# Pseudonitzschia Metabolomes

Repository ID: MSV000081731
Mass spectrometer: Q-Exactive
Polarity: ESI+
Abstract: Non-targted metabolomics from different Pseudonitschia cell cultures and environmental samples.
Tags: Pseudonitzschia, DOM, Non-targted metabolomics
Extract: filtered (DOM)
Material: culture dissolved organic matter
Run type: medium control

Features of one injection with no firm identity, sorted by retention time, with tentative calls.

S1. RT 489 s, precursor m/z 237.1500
strong (>30%): 93.070 [C7H9+ loss of C7H12O3] 99.044 [C5H7O2+ loss of C9H14O] 107.086 [C8H11+ loss of C6H10O3] 109.101 [C8H13+ loss of C6H8O3] 139.076 [C8H11O2+ loss of C6H10O] 159.117 [C12H15+ loss of C2H6O3] 177.128 [C12H17O+ loss of C2H4O2] 201.127 [C14H17O+ loss of 2 H2O] 219.138 [C14H19O2+ loss of H2O] 237.148 [precursor]
Best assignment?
C14H21O3+; most likely C14H20O3 as [M+H]+. No structure assigned.

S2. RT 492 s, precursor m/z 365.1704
strong (>30%): 265.081 [C8H19NaO6P+ loss of C6H12O] 365.171 [precursor]
medium (5-30%): 123.081 [C8H11O+] 146.982 [C2H5NaO4P+] 179.105 193.084 247.071 [C8H17NaO5P+ loss of C6H14O2] 301.180 305.172 309.095
Best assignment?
C14H31NaO7P+; most likely C14H31O7P as [M+Na]+. No structure assigned.
Structure candidates for C14H31O7P [M+Na]+, most likely first: bis(2-butoxyethyl) 2-hydroxyethyl phosphate, CCCCOCCOP(=O)(OCCO)OCCOCCCC 0.46 | other 0.54

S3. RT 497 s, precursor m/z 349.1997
strong (>30%): 349.200 [precursor]
medium (5-30%): 261.183 291.158 331.191 [C20H27O4+ loss of H2O]
weak (<5%): 107.086 [C8H11+] 121.101 [C9H13+] 123.081 [C8H11O+] 179.107 [C11H15O2+ loss of C9H14O3] 285.185 [C19H25O2+ loss of CH2O2 + H2O] 303.195 [C19H27O3+ loss of CH2O2]
Annotation?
Ion formula probably C20H29O5+. This scan alone may not settle the call.

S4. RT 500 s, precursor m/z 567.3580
strong (>30%): 122.071 [C6H8N3+] 567.359 [precursor]
medium (5-30%): 81.045 [C4H5N2+] 115.021 [C5H7OS+] 139.098 [C6H11N4+] 149.082 [C7H9N4+] 154.043 [C6H8N3S+] 167.093 [C7H11N4O+] 535.331 [C28H47N4O4S+ loss of CH4O]
weak (<5%): 123.079
Identity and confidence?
Ion formula probably C29H51N4O5S+.

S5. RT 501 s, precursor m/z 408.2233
strong (>30%): 115.039 [C5H7O3+] 129.055 [C6H9O3+] 243.123 [C12H19O5+ loss of C6H15NO4]
medium (5-30%): 87.044 [C4H7O2+] 215.055 [C9H11O6+ loss of C9H23NO3] 327.181 [C17H27O6+ loss of CH7NO3] 373.190
weak (<5%): 157.050 [C7H9O4+] 171.065 [C8H11O4+] 227.127
Best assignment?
C18H34NO9+; most likely C18H30O9 as [M+NH4]+. No structure assigned.

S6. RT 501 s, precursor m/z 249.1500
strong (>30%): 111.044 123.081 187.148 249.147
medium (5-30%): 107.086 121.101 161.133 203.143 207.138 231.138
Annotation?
Mass differences fit H2O to 231.138, C2H2O to 207.138, CH2O2 to 203.143. Fragments with one fitting formula: 161.133 C12H17+, 123.081 C8H11O+, 121.101 C9H13+, 111.044 C6H7O2+, 107.086 C8H11+.

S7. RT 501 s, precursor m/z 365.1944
strong (>30%): 179.104 [C9H16NaO2+ loss of C9H14O4] 193.084 [C9H14NaO3+ loss of C9H16O3] 223.095 [C10H16NaO4+ loss of C8H14O2] 236.089 365.193 [precursor]
medium (5-30%): 123.080 [C8H11O+] 207.100 [C10H16NaO3+ loss of C8H14O3] 287.162 [C16H24NaO3+ loss of C2H6O3] 305.171 347.184 [C18H28NaO5+ loss of H2O]
Identity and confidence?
C18H30NaO6+; most likely C18H30O6 as [M+Na]+. No structure assigned.

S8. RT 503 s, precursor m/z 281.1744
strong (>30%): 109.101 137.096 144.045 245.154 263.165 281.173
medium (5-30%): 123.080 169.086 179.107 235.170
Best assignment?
Mass differences fit H2O to 263.165, 2 H2O to 245.154, CH2O2 to 235.170. Fragments with one fitting formula: 137.096 C9H13O+, 123.080 C8H11O+, 109.101 C8H13+.

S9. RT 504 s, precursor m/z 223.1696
strong (>30%): 145.101 [C11H13+ loss of C3H10O2] 176.981 187.148 [C14H19+ loss of 2 H2O] 199.997
medium (5-30%): 99.044 [C5H7O2+ loss of C9H16] 107.086 [C8H11+ loss of C6H12O2] 147.117 [C11H15+ loss of C3H8O2] 163.112 [C11H15O+ loss of C3H8O] 205.159 [C14H21O+ loss of H2O] 223.168 [precursor]
Identity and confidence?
Ion formula C14H23O2+; adduct and structure open.

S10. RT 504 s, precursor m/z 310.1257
strong (>30%): 123.117 [C9H15+ loss of C4H6NNaO6] 141.016 [C4H6NaO4+ loss of C9H15NO2] 263.125 310.126 [precursor]
medium (5-30%): 81.070 [C6H9+] 286.931
weak (<5%): 265.104 [C12H18NaO5+ loss of CH3NO]
What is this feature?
Ion formula probably C13H21NNaO6+.

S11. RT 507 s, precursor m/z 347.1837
strong (>30%): 347.184 [precursor]
medium (5-30%): 123.080 [C8H11O+] 201.126 [C12H18NaO+ loss of C6H10O4] 209.079 [C9H14NaO4+ loss of C9H14O] 259.167 [C15H24NaO2+ loss of C3H4O3] 289.141 [C15H22NaO4+ loss of C3H6O] 301.179 [C17H26NaO3+ loss of CH2O2]
weak (<5%): 119.086 [C9H11+] 271.130 [C15H20NaO3+ loss of C3H8O2] 329.175
Which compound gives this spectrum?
C18H28NaO5+; most likely C18H28O5 as [M+Na]+. No structure assigned.

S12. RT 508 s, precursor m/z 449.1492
strong (>30%): 337.023 [C11H15O8P2+ loss of C8H16] 393.087 [C15H23O8P2+ loss of C4H8]
medium (5-30%): 83.049 [C5H7O+] 147.117 [C11H15+] 260.992 [C5H11O8P2+ loss of C14H20]
weak (<5%): 145.102 175.016 225.195 239.927 295.153
Identity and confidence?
Tentatively CC(C)(C)c1ccc(OP2(=O)OCC3(COP(=O)(O)OC3)CO2)c(C(C)(C)C)c1 (C19H30O8P2, [M+H]+).
Structure candidates for C19H30O8P2 [M+H]+, most likely first: CC(C)(C)c1ccc(OP2(=O)OCC3(COP(=O)(O)OC3)CO2)c(C(C)(C)C)c1 0.50 | other 0.50

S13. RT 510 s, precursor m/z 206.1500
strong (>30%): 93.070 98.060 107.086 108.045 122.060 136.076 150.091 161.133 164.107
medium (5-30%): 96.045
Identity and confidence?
Fragments with one fitting formula: 98.060 C5H8NO+.

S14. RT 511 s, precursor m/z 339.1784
strong (>30%): 339.178 [precursor]
medium (5-30%): 121.101 [C9H13+] 123.080 [C8H11O+] 321.206
weak (<5%): 93.070 [C7H9+] 95.085 [C7H11+] 107.086 [C8H11+] 109.101 [C8H13+] 159.118 [C12H15+ loss of C4H13NaO6] 285.185
What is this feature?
Ion formula probably C16H28NaO6+. Another ion of the same compound would help confirm this.

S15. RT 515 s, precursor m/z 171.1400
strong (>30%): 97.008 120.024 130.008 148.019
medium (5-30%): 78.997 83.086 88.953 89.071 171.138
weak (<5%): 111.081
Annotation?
Fragments with one fitting formula: 83.086 C6H11+.

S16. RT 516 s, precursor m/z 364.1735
strong (>30%): 364.176 [precursor]
medium (5-30%): 162.128 [C11H16N+] 233.154 [C15H21O2+ loss of C2H6NNaO4] 244.132 304.152 [C15H23NNaO4+ loss of C2H4O2] 341.137 359.145
weak (<5%): 106.065 [C7H8N+] 124.039 [C6H6NO2+] 323.122
What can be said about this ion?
Ion formula probably C17H27NNaO6+. This scan alone may not settle the call.

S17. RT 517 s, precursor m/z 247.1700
strong (>30%): 124.087 159.117 [C12H15+ loss of C4H8O2] 169.102 [C13H13+ loss of C3H10O2] 183.117 [C14H15+ loss of C2H8O2] 187.148 [C14H19+ loss of C2H4O2] 211.112 211.147 [C16H19+ loss of 2 H2O] 229.123 247.170 [precursor]
medium (5-30%): 131.086 [C10H11+ loss of C6H12O2]
What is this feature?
Ion formula C16H23O2+; adduct and structure open.

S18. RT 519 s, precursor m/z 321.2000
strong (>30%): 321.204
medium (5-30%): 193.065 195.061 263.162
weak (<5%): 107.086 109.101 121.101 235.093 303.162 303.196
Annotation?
Fragments with one fitting formula: 121.101 C9H13+, 109.101 C8H13+, 107.086 C8H11+.

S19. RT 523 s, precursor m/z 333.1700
strong (>30%): 333.167 [precursor]
medium (5-30%): 107.086 [C8H11+] 123.042 [C5H8NaO2+] 159.117 [C12H15+ loss of C5H11NaO5] 177.089 [C9H14NaO2+ loss of C8H12O3] 179.068 [C8H12NaO3+ loss of C9H14O2] 275.161 [C15H24NaO3+ loss of C2H2O2] 297.185 315.160 315.195
Annotation?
Ion formula probably C17H26NaO5+.

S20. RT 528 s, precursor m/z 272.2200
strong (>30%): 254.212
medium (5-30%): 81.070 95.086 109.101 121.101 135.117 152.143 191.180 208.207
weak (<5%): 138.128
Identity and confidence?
No annotation.

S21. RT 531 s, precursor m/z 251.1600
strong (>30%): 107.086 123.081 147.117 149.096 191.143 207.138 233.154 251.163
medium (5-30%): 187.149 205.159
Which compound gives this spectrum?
No confident match or formula.

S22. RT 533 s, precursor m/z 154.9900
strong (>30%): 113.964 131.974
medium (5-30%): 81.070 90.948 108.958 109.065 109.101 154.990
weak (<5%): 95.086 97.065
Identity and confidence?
Probably not a sample metabolite as such: iron adduct ion, FeC4H7N2O+.

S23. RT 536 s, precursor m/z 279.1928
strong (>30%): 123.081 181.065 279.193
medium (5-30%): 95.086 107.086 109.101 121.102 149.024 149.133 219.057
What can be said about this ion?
Fragments with one fitting formula: 109.101 C8H13+, 95.086 C7H11+.

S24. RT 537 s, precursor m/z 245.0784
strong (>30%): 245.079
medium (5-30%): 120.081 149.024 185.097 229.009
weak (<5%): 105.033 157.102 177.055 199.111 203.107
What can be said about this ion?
Unassigned.

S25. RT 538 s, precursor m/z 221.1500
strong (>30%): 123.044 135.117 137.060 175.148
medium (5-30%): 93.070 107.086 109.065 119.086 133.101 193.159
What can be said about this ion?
Unassigned.

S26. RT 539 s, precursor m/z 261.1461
strong (>30%): 261.148 [precursor]
medium (5-30%): 243.139
weak (<5%): 93.070 [C7H9+ loss of C7H13NaO3] 121.102 [C9H13+ loss of C5H9NaO3] 133.102 [C10H13+ loss of C4H9NaO3] 159.118 [C12H15+ loss of C2H7NaO3] 189.089 [C10H14NaO2+ loss of C4H8O] 201.128 [C14H17O+ loss of H5NaO2] 215.143 243.174
Which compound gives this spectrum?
Ion formula C14H22NaO3+; adduct and structure open. Another ion of the same compound would help confirm this.

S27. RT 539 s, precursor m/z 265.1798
strong (>30%): 223.112 265.180 [precursor]
medium (5-30%): 107.086 [C8H11+ loss of C8H14O3] 109.101 [C8H13+ loss of C8H12O3] 121.101 [C9H13+ loss of C7H12O3] 122.071 135.081 [C9H11O+ loss of C7H14O2] 145.101 [C11H13+ loss of C5H12O3] 159.117 [C12H15+ loss of C4H10O3] 247.169 [C16H23O2+ loss of H2O]
What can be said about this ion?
Ion formula C16H25O3+; adduct and structure open.

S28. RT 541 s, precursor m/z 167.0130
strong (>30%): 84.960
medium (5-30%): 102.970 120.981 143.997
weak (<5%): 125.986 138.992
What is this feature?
Likely inorganic or metal-containing ion.

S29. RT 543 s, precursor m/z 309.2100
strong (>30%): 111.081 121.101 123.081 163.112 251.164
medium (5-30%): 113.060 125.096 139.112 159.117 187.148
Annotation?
Fragments with one fitting formula: 159.117 C12H15+, 121.101 C9H13+.

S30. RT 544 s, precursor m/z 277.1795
strong (>30%): 235.170 [C15H23O2+ loss of C2H2O] 277.180 [precursor]
medium (5-30%): 179.107 [C11H15O2+ loss of C6H10O]
weak (<5%): 219.138
Best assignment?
C17H25O3+; most likely C17H24O3 as [M+H]+. No structure assigned.
Structure candidates for C17H24O3 [M+H]+, most likely first: (3,6-ditert-butyl-2-formylphenyl) acetate, CC(=O)Oc1c(C(C)(C)C)ccc(C(C)(C)C)c1C=O 0.09 | (2,6-ditert-butyl-4-formylphenyl) acetate, CC(=O)Oc1c(C(C)(C)C)cc(C=O)cc1C(C)(C)C 0.04 | CC(=O)OC=C1C=C(C(C)(C)C)C(=O)C(C(C)(C)C)=C1 0.03 | other 0.84

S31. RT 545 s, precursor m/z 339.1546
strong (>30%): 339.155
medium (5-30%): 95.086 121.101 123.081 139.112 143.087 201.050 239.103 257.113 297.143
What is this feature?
Fragments with one fitting formula: 139.112 C9H15O+, 123.081 C8H11O+, 121.101 C9H13+, 95.086 C7H11+.

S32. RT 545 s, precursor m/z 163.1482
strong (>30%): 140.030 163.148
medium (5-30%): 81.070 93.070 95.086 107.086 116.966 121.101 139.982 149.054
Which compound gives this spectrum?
Ion formula C12H19+; adduct and structure open. May be an in-source fragment.

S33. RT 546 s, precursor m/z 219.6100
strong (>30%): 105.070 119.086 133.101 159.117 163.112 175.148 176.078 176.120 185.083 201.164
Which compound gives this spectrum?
Unknown.

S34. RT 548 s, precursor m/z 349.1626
strong (>30%): 293.099 [C13H18NaO6+ loss of C4H8]
medium (5-30%): 349.162 [precursor]
weak (<5%): 123.080 291.157 331.190
What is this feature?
C17H26NaO6+; most likely C17H26O6 as [M+Na]+. No structure assigned. Another ion of the same compound would help confirm this.
